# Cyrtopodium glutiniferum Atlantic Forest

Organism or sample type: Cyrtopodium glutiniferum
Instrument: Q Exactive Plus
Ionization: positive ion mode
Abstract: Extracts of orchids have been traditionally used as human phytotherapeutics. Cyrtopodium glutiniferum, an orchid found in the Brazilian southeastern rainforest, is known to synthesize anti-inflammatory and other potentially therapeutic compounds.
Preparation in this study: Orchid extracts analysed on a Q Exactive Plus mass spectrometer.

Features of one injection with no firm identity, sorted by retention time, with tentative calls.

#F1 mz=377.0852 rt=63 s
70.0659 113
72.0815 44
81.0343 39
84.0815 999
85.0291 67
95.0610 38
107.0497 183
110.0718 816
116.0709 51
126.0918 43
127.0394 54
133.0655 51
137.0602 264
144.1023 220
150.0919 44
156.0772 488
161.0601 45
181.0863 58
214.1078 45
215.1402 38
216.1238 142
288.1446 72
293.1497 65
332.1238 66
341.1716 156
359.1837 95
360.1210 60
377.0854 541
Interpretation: Low-mass fragments fit 156.0772 C6H10N3O2+, 144.1023 C7H14NO2+, 127.0394 C6H7O3+, 116.0709 C5H10NO2+, 110.0718 C5H8N3+, 107.0497 C7H7O+, 85.0291 C4H5O2+, 84.0815 C5H10N+, 70.0659 C4H8N+. Commonly read as 110.0718 (histidine immonium), 84.0815 (lysine or pipecolate immonium), though other structures fit. No formula scored well. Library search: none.

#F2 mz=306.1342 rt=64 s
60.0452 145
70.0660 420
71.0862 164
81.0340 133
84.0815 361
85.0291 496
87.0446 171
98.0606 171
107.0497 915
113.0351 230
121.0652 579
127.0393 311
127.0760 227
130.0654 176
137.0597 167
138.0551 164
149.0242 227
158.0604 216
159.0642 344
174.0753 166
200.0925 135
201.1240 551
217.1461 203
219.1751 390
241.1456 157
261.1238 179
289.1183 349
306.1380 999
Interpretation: Low-mass fragments fit 158.0604 C10H8NO+, 130.0654 C9H8N+, 127.0760 C7H11O2+, 127.0393 C6H7O3+, 121.0652 C8H9O+, 113.0351 C4H5N2O2+, 107.0497 C7H7O+, 98.0606 C5H8NO+, 87.0446 C4H7O2+, 85.0291 C4H5O2+, 84.0815 C5H10N+, 81.0340 C5H5O+, 71.0862 C5H11+, 60.0452 C2H6NO+. Commonly read as 130.0654 (indole methylene), 84.0815 (lysine or pipecolate immonium), though other structures fit. No formula scored well. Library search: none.

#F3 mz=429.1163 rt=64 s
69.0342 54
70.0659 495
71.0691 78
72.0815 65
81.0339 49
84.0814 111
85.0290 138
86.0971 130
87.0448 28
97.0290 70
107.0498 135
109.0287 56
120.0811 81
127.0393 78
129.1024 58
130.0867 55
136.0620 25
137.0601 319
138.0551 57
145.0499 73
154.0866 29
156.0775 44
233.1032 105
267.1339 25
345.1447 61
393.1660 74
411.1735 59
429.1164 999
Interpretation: Low-mass fragments fit 156.0775 C6H10N3O2+, 154.0866 C8H12NO2+, 145.0499 C6H9O4+, 130.0867 C6H12NO2+, 127.0393 C6H7O3+, 120.0811 C8H10N+, 109.0287 C6H5O2+, 107.0498 C7H7O+, 97.0290 C5H5O2+, 87.0448 C4H7O2+, 86.0971 C5H12N+, 85.0290 C4H5O2+, 84.0814 C5H10N+, 81.0339 C5H5O+, 72.0815 C4H10N+, 70.0659 C4H8N+, 69.0342 C4H5O+. Commonly read as 120.0811 (phenylalanine immonium), 86.0971 (leucine or isoleucine immonium), 84.0814 (lysine or pipecolate immonium), though other structures fit. Formula candidates: C18H17N6O7+ (76% of fragment height). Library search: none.

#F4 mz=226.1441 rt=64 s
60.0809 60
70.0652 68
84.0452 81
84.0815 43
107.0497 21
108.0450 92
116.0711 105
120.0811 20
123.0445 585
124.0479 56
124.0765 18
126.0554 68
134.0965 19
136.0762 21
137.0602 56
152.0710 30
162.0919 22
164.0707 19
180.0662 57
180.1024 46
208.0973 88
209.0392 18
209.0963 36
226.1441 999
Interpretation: Likely formula C12H20NO3 ([M]+, ion C12H20NO3+).
Peaks: 226.1441 = C12H20NO3+ precursor; 180.1024 = C10H14NO2+ (loss of C2H6O); 152.0710 = C8H10NO2+ (loss of C4H10O); 137.0602 = C8H9O2+ (loss of C4H11NO); 126.0554 = C6H8NO2+; 123.0445 = C7H7O2+; 116.0711 = C5H10NO2+; 108.0450 = C6H6NO+; 84.0815 = C5H10N+; 84.0452 = C4H6NO+; 70.0652 = C4H8N+; 60.0809 = C3H10N+

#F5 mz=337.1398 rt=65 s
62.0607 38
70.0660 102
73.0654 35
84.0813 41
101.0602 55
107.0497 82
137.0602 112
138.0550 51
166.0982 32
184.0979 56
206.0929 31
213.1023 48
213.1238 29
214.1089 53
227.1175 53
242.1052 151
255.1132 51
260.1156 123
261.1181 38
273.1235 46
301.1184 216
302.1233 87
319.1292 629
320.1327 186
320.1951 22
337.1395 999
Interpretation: Best ion formula, uncertain: C16H21N2O6+. This ion alone may not settle the call.

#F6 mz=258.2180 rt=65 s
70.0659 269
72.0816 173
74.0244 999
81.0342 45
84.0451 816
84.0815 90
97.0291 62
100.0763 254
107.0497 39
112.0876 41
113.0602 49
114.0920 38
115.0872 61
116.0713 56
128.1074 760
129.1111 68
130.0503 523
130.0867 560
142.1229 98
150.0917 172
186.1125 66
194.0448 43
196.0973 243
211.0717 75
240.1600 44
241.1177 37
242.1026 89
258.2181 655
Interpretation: Best ion formula, uncertain: C13H28N3O2+. The call may need more than this one scan.
Peaks: 258.2181 = C13H28N3O2+ precursor; 142.1229 = C8H16NO+; 130.0867 = C6H12NO2+; 128.1074 = C7H14NO+; 116.0713 = C5H10NO2+; 115.0872 = C5H11N2O+; 113.0602 = C6H9O2+; 112.0876 = C5H10N3+; 100.0763 = C5H10NO+; 97.0291 = C5H5O2+; 84.0815 = C5H10N+; 84.0451 = C4H6NO+; 81.0342 = C5H5O+; 74.0244 = C2H4NO2+; 72.0816 = C4H10N+; 70.0659 = C4H8N+

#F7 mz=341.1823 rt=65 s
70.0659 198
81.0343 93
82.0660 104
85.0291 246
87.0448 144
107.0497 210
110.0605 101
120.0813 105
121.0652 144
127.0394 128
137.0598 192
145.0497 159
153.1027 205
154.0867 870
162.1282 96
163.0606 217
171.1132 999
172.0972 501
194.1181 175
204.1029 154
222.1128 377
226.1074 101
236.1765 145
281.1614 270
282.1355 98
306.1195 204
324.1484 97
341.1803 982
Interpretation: Mass differences fit C2H4O2 to 281.1614. Low-mass fragments fit 172.0972 C8H14NO3+, 171.1132 C8H15N2O2+, 163.0606 C6H11O5+, 162.1282 C11H16N+, 154.0867 C8H12NO2+, 153.1027 C8H13N2O+, 127.0394 C6H7O3+, 121.0652 C8H9O+, 120.0813 C8H10N+, 110.0605 C6H8NO+, 107.0497 C7H7O+, 87.0448 C4H7O2+, 85.0291 C4H5O2+, 81.0343 C5H5O+, 70.0659 C4H8N+. Commonly read as 163.0606 (hexose oxonium), 70.0659 (proline immonium), though other structures fit. Formula candidates: C15H25N4O5+ (87% of fragment height). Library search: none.

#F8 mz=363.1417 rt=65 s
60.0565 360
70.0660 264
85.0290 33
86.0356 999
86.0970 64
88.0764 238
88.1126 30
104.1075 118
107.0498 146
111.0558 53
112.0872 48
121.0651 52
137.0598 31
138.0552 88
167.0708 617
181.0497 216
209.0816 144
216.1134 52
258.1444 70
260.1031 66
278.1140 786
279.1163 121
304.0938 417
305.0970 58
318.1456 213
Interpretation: Low-mass fragments fit 138.0552 C7H8NO2+, 121.0651 C8H9O+, 111.0558 C5H7N2O+, 107.0498 C7H7O+, 104.1075 C5H14NO+, 88.0764 C4H10NO+, 86.0970 C5H12N+. Formula candidates: C15H19N6O5+ (76% of fragment height). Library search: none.

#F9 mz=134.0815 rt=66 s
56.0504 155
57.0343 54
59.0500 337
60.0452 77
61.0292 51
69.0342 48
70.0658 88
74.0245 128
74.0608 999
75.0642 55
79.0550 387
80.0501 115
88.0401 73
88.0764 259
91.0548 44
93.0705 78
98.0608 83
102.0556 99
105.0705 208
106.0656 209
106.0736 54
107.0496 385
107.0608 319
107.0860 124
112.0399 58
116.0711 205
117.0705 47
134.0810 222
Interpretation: Likely formula C5H11NO3 ([M+H]+, ion C5H12NO3+).
Peaks: 134.0810 = C5H12NO3+ precursor; 116.0711 = C5H10NO2+ (loss of H2O); 102.0556 = C4H8NO2+ (loss of CH4O); 98.0608 = C5H8NO+ (loss of 2 H2O); 88.0764 = C4H10NO+ (loss of CH2O2); 88.0401 = C3H6NO2+ (loss of C2H6O); 80.0501 = C5H6N+ (loss of 3 H2O); 74.0608 = C3H8NO+ (loss of C2H4O2); 74.0245 = C2H4NO2+ (loss of C3H8O); 70.0658 = C4H8N+ (loss of CH2O2 + H2O); 69.0342 = C4H5O+ (loss of CH7NO2); 61.0292 = C2H5O2+ (loss of C3H7NO); 60.0452 = C2H6NO+ (loss of C3H6O2); 59.0500 = C3H7O+ (loss of C2H5NO2); 57.0343 = C3H5O+ (loss of C2H7NO2); 56.0504 = C3H6N+ (loss of C2H6O3)

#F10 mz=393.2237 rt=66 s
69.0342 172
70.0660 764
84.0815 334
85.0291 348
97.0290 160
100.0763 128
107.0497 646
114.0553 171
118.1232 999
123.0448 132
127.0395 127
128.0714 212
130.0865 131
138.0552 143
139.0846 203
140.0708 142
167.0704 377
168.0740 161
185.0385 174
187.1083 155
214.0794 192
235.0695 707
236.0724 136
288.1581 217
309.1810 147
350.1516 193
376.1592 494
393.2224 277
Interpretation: Low-mass fragments fit 138.0552 C7H8NO2+, 130.0865 C6H12NO2+, 128.0714 C6H10NO2+, 127.0395 C6H7O3+, 123.0448 C7H7O2+, 118.1232 C6H16NO+, 114.0553 C5H8NO2+, 107.0497 C7H7O+, 100.0763 C5H10NO+, 97.0290 C5H5O2+, 85.0291 C4H5O2+, 84.0815 C5H10N+, 69.0342 C4H5O+. Commonly read as 84.0815 (lysine or pipecolate immonium), though other structures fit. No formula scored well. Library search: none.

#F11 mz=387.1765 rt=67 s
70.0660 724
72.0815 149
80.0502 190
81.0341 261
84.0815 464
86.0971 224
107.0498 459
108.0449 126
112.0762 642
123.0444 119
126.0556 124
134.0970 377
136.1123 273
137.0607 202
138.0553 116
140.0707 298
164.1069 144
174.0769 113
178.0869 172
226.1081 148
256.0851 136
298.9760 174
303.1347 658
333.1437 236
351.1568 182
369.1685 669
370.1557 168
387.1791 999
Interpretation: Best ion formula, uncertain: C17H27N2O8+.
Peaks: 387.1791 = C17H27N2O8+ precursor; 369.1685 = C17H25N2O7+ (loss of H2O); 351.1568 = C17H23N2O6+ (loss of 2 H2O); 333.1437 = C14H23NO8+•; 303.1347 = C16H19N2O4+ (loss of CH8O4); 256.0851 = C14H12N2O3+•; 226.1081 = C11H16NO4+; 178.0869 = C10H12NO2+; 174.0769 = C7H12NO4+; 164.1069 = C10H14NO+; 140.0707 = C7H10NO2+; 138.0553 = C7H8NO2+; 137.0607 = C8H9O2+; 136.1123 = C9H14N+; 134.0970 = C9H12N+; 126.0556 = C6H8NO2+; 123.0444 = C7H7O2+; 112.0762 = C6H10NO+; 108.0449 = C6H6NO+; 107.0498 = C7H7O+; 86.0971 = C5H12N+; 84.0815 = C5H10N+; 81.0341 = C5H5O+; 80.0502 = C5H6N+; 72.0815 = C4H10N+; 70.0660 = C4H8N+

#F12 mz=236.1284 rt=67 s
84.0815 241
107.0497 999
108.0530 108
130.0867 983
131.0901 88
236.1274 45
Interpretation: Likely formula C13H17NO3 ([M+H]+, ion C13H18NO3+).
Peaks: 236.1274 = C13H18NO3+ precursor; 130.0867 = C6H12NO2+; 107.0497 = C7H7O+; 84.0815 = C5H10N+

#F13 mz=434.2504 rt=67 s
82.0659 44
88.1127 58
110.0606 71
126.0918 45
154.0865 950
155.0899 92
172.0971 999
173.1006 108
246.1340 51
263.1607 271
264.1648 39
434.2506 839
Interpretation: Low-mass fragments fit 154.0865 C8H12NO2+, 110.0606 C6H8NO+, 88.1127 C5H14N+. No formula scored well. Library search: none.

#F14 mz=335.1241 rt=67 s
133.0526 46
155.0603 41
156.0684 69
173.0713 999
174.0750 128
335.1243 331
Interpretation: [M+H]+ of C16H18N2O6; a weak lead is OCC1OC(ON=Cc2ccnc3ccccc23)C(O)C(O)C1O or something close to it.
Ranked candidates for C16H18N2O6 [M+H]+: OCC1OC(ON=Cc2ccnc3ccccc23)C(O)C(O)C1O: 0.28; OCC1OC(ON=Cc2ccc3ccccc3n2)C(O)C(O)C1O: 0.05; none of these: 0.67
Peaks: 335.1243 = C16H19N2O6+ precursor; 173.0713 = C10H9N2O+; 155.0603 = C10H7N2+

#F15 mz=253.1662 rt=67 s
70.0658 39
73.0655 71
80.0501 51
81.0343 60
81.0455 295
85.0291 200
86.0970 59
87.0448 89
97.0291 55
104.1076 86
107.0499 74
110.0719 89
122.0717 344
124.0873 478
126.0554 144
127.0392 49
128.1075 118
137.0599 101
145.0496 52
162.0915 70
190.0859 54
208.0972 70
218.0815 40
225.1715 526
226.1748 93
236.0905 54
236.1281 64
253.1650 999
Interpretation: Mass differences fit CO to 225.1715. Formula candidates: C12H21N4O2+ (89% of fragment height). If right, neutral C12H20N4O2, [M+H]+. Assuming C12H21N4O2+: fragments: 225.1715 C11H21N4O+, 162.0915 C10H12NO+, 137.0599 C8H9O2+, 128.1075 C7H14NO+, 126.0554 C6H8NO2+, 124.0873 C6H10N3+, 122.0717 C6H8N3+, 110.0719 C5H8N3+, 107.0499 C7H7O+, 104.1076 C5H14NO+, 97.0291 C5H5O2+, 87.0448 C4H7O2+, 86.0970 C5H12N+, 85.0291 C4H5O2+, 81.0455 C4H5N2+, 81.0343 C5H5O+, 80.0501 C5H6N+, 73.0655 C4H9O+, 70.0658 C4H8N+. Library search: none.

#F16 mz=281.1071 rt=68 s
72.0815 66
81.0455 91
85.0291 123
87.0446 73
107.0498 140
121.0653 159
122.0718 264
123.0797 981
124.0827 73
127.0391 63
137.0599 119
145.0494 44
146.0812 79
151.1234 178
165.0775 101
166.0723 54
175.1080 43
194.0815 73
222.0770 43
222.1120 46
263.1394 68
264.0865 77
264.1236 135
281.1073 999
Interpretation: Tentatively Cc1ncc(Cn2c(C)c(CCO)sc2=O)c(N)n1 (C12H16N4O2S, [M+H]+). This scan alone may not settle the call.
Ranked candidates for C12H16N4O2S [M+H]+: Cc1ncc(Cn2c(C)c(CCO)sc2=O)c(N)n1: 0.60; none of these: 0.40
Peaks: 281.1073 = C12H17N4O2S+ precursor; 165.0775 = C7H9N4O+; 151.1234 = C9H15N2+; 137.0599 = C8H9O2+; 123.0797 = C6H9N3+•; 122.0718 = C6H8N3+; 121.0653 = C8H9O+; 107.0498 = C7H7O+; 87.0446 = C4H7O2+; 85.0291 = C4H5O2+; 81.0455 = C4H5N2+; 72.0815 = C4H10N+

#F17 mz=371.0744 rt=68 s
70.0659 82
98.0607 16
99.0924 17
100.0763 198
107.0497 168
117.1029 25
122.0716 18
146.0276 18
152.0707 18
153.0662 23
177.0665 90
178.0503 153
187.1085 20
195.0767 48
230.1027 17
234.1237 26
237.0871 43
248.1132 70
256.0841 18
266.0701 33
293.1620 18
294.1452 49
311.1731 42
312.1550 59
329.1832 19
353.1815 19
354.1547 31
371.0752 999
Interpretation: Low-mass fragments fit 153.0662 C7H9N2O2+, 122.0716 C6H8N3+, 117.1029 C5H13N2O+, 107.0497 C7H7O+, 100.0763 C5H10NO+, 99.0924 C5H11N2+, 98.0607 C5H8NO+, 70.0659 C4H8N+. Commonly read as 70.0659 (proline immonium), though other structures fit. No formula scored well. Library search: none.

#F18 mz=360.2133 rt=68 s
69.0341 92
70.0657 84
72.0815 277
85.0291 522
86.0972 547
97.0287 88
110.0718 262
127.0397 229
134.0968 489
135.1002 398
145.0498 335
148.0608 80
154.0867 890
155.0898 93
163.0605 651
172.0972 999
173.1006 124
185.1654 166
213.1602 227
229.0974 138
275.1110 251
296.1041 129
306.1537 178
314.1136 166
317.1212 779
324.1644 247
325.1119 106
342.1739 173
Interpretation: Low-mass fragments fit 172.0972 C8H14NO3+, 154.0867 C8H12NO2+, 134.0968 C9H12N+, 127.0397 C6H7O3+, 110.0718 C5H8N3+, 97.0287 C5H5O2+, 86.0972 C5H12N+, 85.0291 C4H5O2+, 72.0815 C4H10N+, 70.0657 C4H8N+, 69.0341 C4H5O+. Commonly read as 110.0718 (histidine immonium), 86.0972 (leucine or isoleucine immonium), though other structures fit. No formula scored well. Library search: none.

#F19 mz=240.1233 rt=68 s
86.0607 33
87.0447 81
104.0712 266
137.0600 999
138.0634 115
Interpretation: [M+H]+ of C12H17NO4; a weak lead is 4-[(4-hydroxy-3-methoxyphenyl)methylamino]butanoic acid, COc1cc(CNCCCC(=O)O)ccc1O or something close to it.
Peaks: 137.0600 = C8H9O2+; 104.0712 = C4H10NO2+; 87.0447 = C4H7O2+
